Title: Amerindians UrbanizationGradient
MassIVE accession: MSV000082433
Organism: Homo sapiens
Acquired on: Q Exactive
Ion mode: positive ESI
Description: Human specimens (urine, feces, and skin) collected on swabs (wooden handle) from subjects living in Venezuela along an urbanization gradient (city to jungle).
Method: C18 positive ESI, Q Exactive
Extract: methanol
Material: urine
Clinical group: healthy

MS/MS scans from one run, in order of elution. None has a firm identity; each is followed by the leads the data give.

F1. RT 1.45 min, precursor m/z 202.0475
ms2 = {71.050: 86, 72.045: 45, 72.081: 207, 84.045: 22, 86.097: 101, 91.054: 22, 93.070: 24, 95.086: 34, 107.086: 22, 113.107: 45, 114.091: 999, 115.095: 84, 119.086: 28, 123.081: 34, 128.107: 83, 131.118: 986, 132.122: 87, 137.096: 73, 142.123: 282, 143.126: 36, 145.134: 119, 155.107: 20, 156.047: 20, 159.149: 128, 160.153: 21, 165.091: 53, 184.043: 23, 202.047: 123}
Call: Low-mass fragments fit 71.050 C4H7O+. No formula scored well. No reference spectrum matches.

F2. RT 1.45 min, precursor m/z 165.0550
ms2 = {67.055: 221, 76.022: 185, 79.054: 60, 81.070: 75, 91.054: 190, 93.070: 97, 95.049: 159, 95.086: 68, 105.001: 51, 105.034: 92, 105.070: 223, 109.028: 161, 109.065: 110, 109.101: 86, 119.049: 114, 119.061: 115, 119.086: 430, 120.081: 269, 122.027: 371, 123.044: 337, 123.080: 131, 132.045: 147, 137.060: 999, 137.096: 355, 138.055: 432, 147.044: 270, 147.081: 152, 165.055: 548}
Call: Precursor loses H2O to 147.044, CO to 137.060, C2H2O to 123.044, C2H2O3 to 91.054. Low-mass fragments fit 119.061 C7H7N2+, 105.070 C8H9+, 93.070 C7H9+, 91.054 C7H7+, 79.054 C6H7+, 67.055 C5H7+. Commonly read as 91.054 (benzyl or tropylium), though other structures fit. No formula scored well. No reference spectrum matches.

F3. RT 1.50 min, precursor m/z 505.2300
ms2 = {84.045: (58, "C4H6NO+"), 84.081: (102, "C5H10N+"), 91.054: 35, 101.071: 20, 129.066: (79, "C5H9N2O2+"), 130.050: (527, "C5H8NO3+"), 130.086: (102, "C6H12NO2+"), 134.097: (571, "C9H12N+"), 136.076: (78, "C8H10NO+"), 147.077: (67, "C5H11N2O3+"), 151.123: 29, 197.129: (999, "C10H17N2O2+"), 198.132: 42, 241.121: 42, 247.108: 30, 248.092: (52, "C13H14NO4+"), 265.118: (182, "C13H17N2O4+"), 287.100: (46, "C10H15N4O6+")}
Call: C24H33N4O8+; most likely C24H32N4O8 as [M+H]+. No structure assigned. This scan alone may not settle the call. Estimated probability 0.88.

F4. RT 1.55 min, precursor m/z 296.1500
ms2 = {60.081: (110, "C3H10N+"), 84.045: (121, "C4H6NO+"), 84.081: 26, 85.029: (999, "C4H5O2+"), 86.097: 30, 107.049: (110, "C7H7O+"), 110.071: 29, 114.066: 21, 120.081: (472, "C8H10N+"), 121.084: 80, 130.050: (79, "C5H8NO3+"), 131.049: 21, 144.102: 32, 149.060: (42, "C9H9O2+"), 150.077: 27, 151.075: 38, 166.086: (259, "C9H12NO2+"), 167.090: 55, 186.092: (41, "C12H12NO+"), 191.118: 54, 232.097: 30, 237.076: (95, "C12H13O5+"), 278.103: 24, 296.149: (441, "C15H22NO5+ precursor")}
Call: C15H22NO5+; most likely C15H21NO5 as [M+H]+. No structure assigned. Estimated probability 0.75.
Possible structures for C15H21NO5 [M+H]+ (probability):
  25% 4-hydroxyphenylacetoylcarnitine, C[N+](C)(C)CC(CC(=O)[O-])OC(=O)Cc1ccc(O)cc1
  3% C[N+](C)(C)CC(CC(=O)[O-])OC(=O)Cc1cccc(O)c1 (in silico)
  72% not listed

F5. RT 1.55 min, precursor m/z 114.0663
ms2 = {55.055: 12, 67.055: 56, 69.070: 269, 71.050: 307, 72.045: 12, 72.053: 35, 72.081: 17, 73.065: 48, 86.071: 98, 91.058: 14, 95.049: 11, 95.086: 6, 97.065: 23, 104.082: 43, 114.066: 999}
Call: Tentative composition C4H8N3O+. The call may need more than this one scan.

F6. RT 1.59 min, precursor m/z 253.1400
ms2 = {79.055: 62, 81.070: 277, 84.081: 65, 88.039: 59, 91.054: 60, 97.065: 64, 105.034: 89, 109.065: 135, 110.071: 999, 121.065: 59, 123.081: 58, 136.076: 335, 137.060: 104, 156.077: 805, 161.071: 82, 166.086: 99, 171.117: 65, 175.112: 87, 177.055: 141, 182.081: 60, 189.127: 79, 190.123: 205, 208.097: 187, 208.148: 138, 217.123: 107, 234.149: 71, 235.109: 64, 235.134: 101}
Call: Low-mass fragments fit 88.039 C3H6NO2+, 84.081 C5H10N+, 81.070 C6H9+. No formula scored well. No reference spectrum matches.

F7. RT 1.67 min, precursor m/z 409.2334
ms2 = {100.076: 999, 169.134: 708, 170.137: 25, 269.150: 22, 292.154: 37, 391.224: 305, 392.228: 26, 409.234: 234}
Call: Precursor loses H2O to 391.224. Candidate ion formulas, none certain: C21H33N2O6+, score 0.85. The first would be C21H32N2O6 as [M+H]+. Assuming C21H33N2O6+: assigned ions: 391.224 C21H31N2O5+, 169.134 C9H17N2O+, 100.076 C5H10NO+. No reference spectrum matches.

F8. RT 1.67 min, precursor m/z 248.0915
ms2 = {83.061: 23, 84.045: (552, "C4H6NO+"), 85.029: 32, 85.048: 21, 91.054: (300, "C7H7+"), 92.058: 20, 101.071: 20, 102.055: (170, "C4H8NO2+"), 129.066: 38, 130.050: (999, "C5H8NO3+"), 131.054: 28, 136.076: (288, "C8H10NO+"), 137.079: 49}
Call: [M+H-H2O]+ of C13H15NO5; a weak lead is N-Phenylacetylglutamic acid, O=C(O)CCC(NC(=O)Cc1ccccc1)C(=O)O or something close to it. Estimated probability 0.63.
Possible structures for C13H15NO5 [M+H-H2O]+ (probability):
  45% N-Phenylacetylglutamic acid, O=C(O)CCC(NC(=O)Cc1ccccc1)C(=O)O
  55% not listed

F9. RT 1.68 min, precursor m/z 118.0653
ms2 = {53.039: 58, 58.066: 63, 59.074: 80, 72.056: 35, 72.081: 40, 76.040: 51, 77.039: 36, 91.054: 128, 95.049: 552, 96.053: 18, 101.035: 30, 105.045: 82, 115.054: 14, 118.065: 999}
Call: Composition C8H8N+; not identified further.

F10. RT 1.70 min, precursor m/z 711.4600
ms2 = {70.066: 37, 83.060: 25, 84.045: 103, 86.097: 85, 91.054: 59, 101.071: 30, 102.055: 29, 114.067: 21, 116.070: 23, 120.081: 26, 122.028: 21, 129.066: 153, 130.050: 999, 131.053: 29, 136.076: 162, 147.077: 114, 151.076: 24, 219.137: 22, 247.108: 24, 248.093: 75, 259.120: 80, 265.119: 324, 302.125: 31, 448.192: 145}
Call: Low-mass fragments fit 130.050 C5H8NO3+, 129.066 C5H9N2O2+, 91.054 C7H7+, 86.097 C5H12N+, 84.045 C4H6NO+. No formula scored well. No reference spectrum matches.

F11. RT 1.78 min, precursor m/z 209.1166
ms2 = {67.055: (221, "C5H7+"), 79.055: (302, "C6H7+"), 81.070: (448, "C6H9+"), 91.054: (271, "C7H7+"), 93.070: (385, "C7H9+"), 95.049: (326, "C6H7O+"), 99.044: (234, "C5H7O2+"), 105.070: (397, "C8H9+"), 107.049: (309, "C7H7O+"), 107.086: (304, "C8H11+"), 109.065: (342, "C7H9O+"), 117.070: (192, "C9H9+"), 119.086: (222, "C9H11+"), 121.065: (214, "C8H9O+"), 121.101: 315, 131.086: (779, "C10H11+"), 135.081: (190, "C9H11O+"), 145.101: (839, "C11H13+"), 149.060: (377, "C9H9O2+"), 149.096: (877, "C10H13O+"), 162.055: 624, 163.059: 236, 163.087: 196, 163.112: (614, "C11H15O+"), 164.107: 320, 173.096: (324, "C12H13O+"), 191.107: (999, "C12H15O2+"), 209.117: (556, "C12H17O3+ precursor")}
Call: [M+H-H2O]+ of C12H18O4; a weak lead is 12-hydroxyjasmonic acid, O=C(O)CC1CCC(=O)C1CC=CCCO or something close to it. Estimated probability 0.62.
Possible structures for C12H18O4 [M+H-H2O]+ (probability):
  22% 12-hydroxyjasmonic acid, O=C(O)CC1CCC(=O)C1CC=CCCO
  6% 4'-hydroxyjasmonic acid, CC(O)C=CCC1C(=O)CCC1CC(=O)O
  72% not listed

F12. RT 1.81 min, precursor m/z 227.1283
ms2 = {69.071: 164, 71.051: 171, 79.056: 193, 81.071: 331, 84.046: 193, 91.055: (176, "C7H7+"), 93.070: (214, "C7H9+"), 95.049: (174, "C6H7O+"), 97.065: (213, "C6H9O+"), 99.044: (160, "C5H7O2+"), 105.070: (250, "C8H9+"), 107.049: (261, "C7H7O+"), 107.086: (177, "C8H11+"), 109.065: (198, "C7H9O+"), 111.044: (176, "C6H7O2+"), 113.060: (174, "C6H9O2+"), 121.101: 216, 130.050: 471, 131.086: (329, "C10H11+"), 145.101: (555, "C11H13+"), 149.096: (363, "C10H13O+"), 151.076: (166, "C9H11O2+"), 162.091: 291, 163.112: (408, "C11H15O+"), 167.070: (163, "C9H11O3+"), 173.096: (318, "C12H13O+"), 191.107: (999, "C12H15O2+"), 209.117: (428, "C12H17O3+")}
Call: C12H19O4+; most likely C12H18O4 as [M+H]+. No structure assigned. Estimated probability 0.76.

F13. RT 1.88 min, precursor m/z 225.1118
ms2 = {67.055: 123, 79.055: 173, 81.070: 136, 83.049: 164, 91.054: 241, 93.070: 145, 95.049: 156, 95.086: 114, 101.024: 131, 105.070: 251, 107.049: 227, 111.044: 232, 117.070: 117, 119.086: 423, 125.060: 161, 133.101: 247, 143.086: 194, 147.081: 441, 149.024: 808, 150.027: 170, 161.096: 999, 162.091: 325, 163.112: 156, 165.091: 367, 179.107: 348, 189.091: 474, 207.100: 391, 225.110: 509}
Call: Precursor loses 2 H2O to 189.091, CH2O2 to 179.107, C2H4O2 to 165.091, CH2O2 + H2O to 161.096. Candidate ion formulas, none certain: C12H17O4+, score 0.88. The first would be C12H16O4 as [M+H]+. Assuming C12H17O4+: fragment formulas: 189.091 C12H13O2+, 179.107 C11H15O2+, 165.091 C10H13O2+, 163.112 C11H15O+, 161.096 C11H13O+, 147.081 C10H11O+, 143.086 C11H11+, 125.060 C7H9O2+, 119.086 C9H11+, 117.070 C9H9+, 111.044 C6H7O2+, 107.049 C7H7O+, 105.070 C8H9+, 101.024 C4H5O3+, 95.086 C7H11+, 95.049 C6H7O+, 93.070 C7H9+, 91.054 C7H7+, 83.049 C5H7O+, 81.070 C6H9+, 79.055 C6H7+, 67.055 C5H7+. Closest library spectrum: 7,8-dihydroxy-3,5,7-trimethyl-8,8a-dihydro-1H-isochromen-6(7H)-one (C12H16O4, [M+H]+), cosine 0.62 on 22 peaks; too weak to name it. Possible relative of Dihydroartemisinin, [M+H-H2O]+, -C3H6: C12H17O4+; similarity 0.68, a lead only.

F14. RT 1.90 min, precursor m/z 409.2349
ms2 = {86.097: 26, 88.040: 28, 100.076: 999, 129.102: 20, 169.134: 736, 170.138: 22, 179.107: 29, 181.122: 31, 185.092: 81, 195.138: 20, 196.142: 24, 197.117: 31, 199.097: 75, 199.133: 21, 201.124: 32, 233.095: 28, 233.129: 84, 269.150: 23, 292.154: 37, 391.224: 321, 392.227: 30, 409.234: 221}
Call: Precursor loses H2O to 391.224. Candidate ion formulas, none certain: C21H33N2O6+, score 0.42. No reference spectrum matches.

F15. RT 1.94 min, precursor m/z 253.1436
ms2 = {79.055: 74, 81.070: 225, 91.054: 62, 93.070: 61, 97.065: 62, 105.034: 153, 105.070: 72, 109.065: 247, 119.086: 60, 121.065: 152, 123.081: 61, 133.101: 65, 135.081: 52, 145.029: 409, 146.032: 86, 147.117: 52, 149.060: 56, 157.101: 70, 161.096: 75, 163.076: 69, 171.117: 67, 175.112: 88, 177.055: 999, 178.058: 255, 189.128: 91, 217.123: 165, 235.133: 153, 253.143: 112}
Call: Composition C14H21O4+; not identified further. May be an in-source fragment. Much of the strong signal is not assigned to this ion.

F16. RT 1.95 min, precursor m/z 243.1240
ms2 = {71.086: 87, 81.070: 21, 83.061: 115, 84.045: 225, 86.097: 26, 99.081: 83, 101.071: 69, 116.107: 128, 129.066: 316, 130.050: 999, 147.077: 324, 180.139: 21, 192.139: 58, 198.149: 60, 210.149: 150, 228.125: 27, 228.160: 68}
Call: Tentative composition C12H19O5+. This scan alone may not settle the call. Much of the strong signal is not assigned to this ion.

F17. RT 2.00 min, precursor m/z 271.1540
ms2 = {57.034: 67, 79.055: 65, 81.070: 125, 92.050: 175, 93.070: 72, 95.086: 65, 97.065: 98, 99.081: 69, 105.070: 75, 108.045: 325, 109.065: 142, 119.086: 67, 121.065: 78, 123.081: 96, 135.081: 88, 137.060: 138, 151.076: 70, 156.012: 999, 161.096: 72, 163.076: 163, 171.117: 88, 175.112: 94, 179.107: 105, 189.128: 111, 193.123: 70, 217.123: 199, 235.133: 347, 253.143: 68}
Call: Composition C14H23O5+; not identified further. Much of the strong signal is not assigned to this ion.

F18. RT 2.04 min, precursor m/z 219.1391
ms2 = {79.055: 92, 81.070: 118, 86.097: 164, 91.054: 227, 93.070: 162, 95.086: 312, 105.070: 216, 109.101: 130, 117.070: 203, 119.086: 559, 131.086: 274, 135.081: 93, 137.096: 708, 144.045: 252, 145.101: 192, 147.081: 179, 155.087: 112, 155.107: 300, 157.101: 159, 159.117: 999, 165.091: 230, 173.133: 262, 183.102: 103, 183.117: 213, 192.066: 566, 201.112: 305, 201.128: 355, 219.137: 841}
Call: Precursor loses H2O to 201.128, 2 H2O to 183.117, CH2O2 to 173.133, C2H4O2 to 159.117. Low-mass fragments fit 173.133 C13H17+, 159.117 C12H15+, 157.101 C12H13+, 145.101 C11H13+, 131.086 C10H11+, 119.086 C9H11+, 117.070 C9H9+, 109.101 C8H13+, 105.070 C8H9+, 95.086 C7H11+, 93.070 C7H9+, 91.054 C7H7+, 86.097 C5H12N+, 81.070 C6H9+, 79.055 C6H7+. Commonly read as 91.054 (benzyl or tropylium), 86.097 (leucine or isoleucine immonium), though other structures fit. No formula scored well. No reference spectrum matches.

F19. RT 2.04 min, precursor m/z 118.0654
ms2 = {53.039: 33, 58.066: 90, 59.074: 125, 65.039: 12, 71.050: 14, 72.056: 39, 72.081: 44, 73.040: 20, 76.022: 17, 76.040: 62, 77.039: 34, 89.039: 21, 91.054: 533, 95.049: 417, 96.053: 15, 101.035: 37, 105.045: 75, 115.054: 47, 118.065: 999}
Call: Composition C8H8N+; not identified further. May be an in-source fragment.
